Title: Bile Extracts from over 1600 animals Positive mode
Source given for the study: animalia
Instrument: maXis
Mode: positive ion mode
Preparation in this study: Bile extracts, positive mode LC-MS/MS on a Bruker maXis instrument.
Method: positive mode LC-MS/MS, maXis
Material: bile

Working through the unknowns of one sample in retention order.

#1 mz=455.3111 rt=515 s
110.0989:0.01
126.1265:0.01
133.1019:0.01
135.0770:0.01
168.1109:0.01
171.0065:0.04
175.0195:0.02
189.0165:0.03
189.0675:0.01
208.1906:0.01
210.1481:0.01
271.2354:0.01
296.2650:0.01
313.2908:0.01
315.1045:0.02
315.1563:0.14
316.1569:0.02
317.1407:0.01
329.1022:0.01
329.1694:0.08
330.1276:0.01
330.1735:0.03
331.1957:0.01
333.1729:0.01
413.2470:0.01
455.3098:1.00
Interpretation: C27H44NaO4+; most likely C27H44O4 as [M+Na]+. No structure assigned.

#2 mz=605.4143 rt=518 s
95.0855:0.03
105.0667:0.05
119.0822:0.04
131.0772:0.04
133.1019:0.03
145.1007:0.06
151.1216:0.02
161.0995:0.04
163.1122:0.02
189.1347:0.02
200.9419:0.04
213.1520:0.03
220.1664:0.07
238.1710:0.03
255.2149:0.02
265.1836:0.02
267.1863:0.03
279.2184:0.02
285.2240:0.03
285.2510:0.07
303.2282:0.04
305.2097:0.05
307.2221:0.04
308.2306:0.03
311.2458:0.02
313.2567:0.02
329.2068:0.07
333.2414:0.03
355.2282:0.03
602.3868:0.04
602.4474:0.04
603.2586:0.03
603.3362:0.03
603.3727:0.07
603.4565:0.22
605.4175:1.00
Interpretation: Fragments with one fitting formula: 145.1007 C11H13+, 95.0855 C7H11+. Formula: undetermined. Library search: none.

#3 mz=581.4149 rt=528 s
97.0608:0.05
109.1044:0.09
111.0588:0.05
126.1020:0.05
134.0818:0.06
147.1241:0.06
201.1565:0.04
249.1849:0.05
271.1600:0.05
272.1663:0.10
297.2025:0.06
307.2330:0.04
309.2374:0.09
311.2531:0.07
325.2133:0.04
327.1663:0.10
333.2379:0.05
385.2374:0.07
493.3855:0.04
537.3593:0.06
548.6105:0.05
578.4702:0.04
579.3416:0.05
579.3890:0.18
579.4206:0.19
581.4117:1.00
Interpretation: Fragments with one fitting formula: 147.1241 C5H15N4O+, 126.1020 C6H12N3+. Formula: undetermined. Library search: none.

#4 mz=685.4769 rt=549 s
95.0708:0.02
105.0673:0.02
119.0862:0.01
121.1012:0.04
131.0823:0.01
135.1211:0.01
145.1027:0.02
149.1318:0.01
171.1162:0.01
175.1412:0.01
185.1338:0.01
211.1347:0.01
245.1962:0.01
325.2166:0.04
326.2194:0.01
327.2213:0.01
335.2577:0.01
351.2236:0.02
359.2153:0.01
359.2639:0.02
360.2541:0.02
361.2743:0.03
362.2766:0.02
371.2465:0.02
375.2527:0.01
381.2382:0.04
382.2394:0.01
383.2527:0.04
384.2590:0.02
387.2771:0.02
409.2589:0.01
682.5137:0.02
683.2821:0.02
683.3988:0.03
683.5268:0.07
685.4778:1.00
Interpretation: Fragments with one fitting formula: 171.1162 C13H15+, 149.1318 C11H17+, 121.1012 C9H13+. Formula: undetermined. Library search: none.

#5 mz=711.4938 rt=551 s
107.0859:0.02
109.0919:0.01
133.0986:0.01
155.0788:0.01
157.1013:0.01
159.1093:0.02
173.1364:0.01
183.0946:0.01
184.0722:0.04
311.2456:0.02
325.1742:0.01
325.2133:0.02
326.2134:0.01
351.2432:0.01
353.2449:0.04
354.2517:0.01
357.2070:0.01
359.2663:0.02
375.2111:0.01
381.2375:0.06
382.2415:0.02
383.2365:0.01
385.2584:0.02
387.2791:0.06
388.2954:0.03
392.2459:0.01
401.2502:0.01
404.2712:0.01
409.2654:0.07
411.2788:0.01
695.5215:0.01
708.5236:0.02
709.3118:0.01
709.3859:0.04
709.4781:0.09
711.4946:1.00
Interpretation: Fragments with one fitting formula: 157.1013 C12H13+, 107.0859 C8H11+. Formula: undetermined. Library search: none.

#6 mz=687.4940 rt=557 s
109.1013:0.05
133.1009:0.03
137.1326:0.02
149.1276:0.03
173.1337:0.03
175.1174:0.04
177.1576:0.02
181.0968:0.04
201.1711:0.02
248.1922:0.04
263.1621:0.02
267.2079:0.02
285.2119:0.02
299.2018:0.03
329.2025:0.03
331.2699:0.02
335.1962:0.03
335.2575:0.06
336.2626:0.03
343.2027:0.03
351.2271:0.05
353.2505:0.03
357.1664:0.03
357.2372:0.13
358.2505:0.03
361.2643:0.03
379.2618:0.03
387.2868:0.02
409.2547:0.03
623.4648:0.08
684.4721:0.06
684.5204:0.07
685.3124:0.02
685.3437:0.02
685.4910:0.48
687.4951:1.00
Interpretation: Fragments with one fitting formula: 149.1276 C6H17N2O2+, 133.1009 C10H13+, 109.1013 C8H13+. Formula: undetermined. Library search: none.

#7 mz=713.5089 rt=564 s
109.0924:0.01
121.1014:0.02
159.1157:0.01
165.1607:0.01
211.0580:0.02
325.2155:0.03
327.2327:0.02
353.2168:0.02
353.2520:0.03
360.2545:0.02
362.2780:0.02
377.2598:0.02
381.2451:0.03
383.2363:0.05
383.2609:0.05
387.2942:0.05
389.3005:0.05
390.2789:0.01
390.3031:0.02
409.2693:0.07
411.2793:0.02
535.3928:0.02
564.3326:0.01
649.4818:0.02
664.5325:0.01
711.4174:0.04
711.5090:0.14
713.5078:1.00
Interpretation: Fragments with one fitting formula: 159.1157 C12H15+, 121.1014 C9H13+. Formula: undetermined. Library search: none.

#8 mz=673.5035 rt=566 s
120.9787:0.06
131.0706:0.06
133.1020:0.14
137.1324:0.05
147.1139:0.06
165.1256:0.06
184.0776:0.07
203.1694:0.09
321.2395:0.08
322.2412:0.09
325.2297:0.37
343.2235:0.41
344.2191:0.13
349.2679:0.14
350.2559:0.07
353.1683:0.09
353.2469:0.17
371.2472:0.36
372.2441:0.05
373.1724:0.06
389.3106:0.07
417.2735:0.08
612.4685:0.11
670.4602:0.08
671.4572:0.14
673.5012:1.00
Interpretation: Fragments with one fitting formula: 137.1324 C10H17+, 131.0706 C6H11O3+. Formula: undetermined. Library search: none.

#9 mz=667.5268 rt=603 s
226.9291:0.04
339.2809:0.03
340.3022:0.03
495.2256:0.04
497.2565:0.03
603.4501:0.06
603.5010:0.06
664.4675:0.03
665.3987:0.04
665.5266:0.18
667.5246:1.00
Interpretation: Ion formula probably C43H71O5+.

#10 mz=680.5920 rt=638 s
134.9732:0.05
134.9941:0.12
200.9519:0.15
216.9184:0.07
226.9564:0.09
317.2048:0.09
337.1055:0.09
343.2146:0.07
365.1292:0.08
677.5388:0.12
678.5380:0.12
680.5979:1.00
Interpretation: Ion formula probably C45H78NO3+. This ion alone may not settle the call.
